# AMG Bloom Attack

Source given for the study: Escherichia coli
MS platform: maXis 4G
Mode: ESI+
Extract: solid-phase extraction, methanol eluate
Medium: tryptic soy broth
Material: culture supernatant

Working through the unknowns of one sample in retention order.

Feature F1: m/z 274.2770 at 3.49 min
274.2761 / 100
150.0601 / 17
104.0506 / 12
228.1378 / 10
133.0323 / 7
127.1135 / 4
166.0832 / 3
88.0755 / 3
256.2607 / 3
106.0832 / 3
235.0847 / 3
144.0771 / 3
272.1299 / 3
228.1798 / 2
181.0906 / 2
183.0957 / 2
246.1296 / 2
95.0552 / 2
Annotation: Ion formula probably C16H36NO2+. This scan alone may not settle the call.

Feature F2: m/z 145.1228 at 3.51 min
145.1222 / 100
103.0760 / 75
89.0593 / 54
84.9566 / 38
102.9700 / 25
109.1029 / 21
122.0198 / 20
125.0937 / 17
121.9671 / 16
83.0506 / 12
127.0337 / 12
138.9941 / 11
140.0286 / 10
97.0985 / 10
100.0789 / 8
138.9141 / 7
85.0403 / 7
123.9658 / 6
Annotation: Composition C8H17O2+; not identified further. This scan alone may not settle the call.

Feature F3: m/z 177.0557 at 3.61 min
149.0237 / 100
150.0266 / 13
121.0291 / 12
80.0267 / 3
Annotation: Tentatively Monoethyl phthalate, CCOC(=O)c1ccccc1C(=O)O (C10H10O4, [M+H-H2O]+). Class: Benzene and substituted derivatives. This scan alone may not settle the call. Confidence 0.56.
Ranked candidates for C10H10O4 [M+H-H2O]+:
  Monoethyl phthalate, CCOC(=O)c1ccccc1C(=O)O (0.56)
  something else (0.44)
Annotated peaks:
  121.0291 = C7H5O2+
  149.0237 = C8H5O3+
